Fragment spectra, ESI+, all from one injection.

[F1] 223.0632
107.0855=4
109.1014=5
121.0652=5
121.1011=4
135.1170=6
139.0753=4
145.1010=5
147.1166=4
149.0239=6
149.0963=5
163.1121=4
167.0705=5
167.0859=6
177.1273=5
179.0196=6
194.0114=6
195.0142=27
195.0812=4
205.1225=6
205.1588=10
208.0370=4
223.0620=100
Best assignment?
By mass alone: 107.0855 C8H11+. tR 1625 s.

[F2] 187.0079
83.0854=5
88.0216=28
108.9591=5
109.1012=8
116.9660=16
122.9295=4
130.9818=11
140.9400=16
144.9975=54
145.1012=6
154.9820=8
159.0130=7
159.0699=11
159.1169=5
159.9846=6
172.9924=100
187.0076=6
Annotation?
Precursor loses C2H2O to 144.9975. tR 1627 s.

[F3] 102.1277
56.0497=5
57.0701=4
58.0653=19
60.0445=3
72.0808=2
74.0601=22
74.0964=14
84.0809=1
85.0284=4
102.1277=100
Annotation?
Ion C6H16N+, likely [M+H]+ of C6H15N; structure open. Likely class: Organonitrogen compounds. Estimated probability 0.98. tR 1630 s.
Assigned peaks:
57.0701 = C4H9+ (loss of C2H7N)
58.0653 = C3H8N+ (loss of C3H8)
72.0808 = C4H10N+ (loss of C2H6)
74.0964 = C4H12N+ (loss of C2H4)
102.1277 = C6H16N+ (precursor)
Candidates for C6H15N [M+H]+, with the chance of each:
44% Triethylamine, CCN(CC)CC
56% not listed

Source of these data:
Acquired on: Q Exactive HF
Preparation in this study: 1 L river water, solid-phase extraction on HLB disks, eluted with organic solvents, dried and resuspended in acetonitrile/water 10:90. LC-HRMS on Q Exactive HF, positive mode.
Run details: method: LC-HRMS Q Exactive HF, positive mode; material: river surface water; setting: river, Luxembourg monitoring; extract: solid-phase extraction (HLB disk), acetonitrile/water 10:90
Dataset: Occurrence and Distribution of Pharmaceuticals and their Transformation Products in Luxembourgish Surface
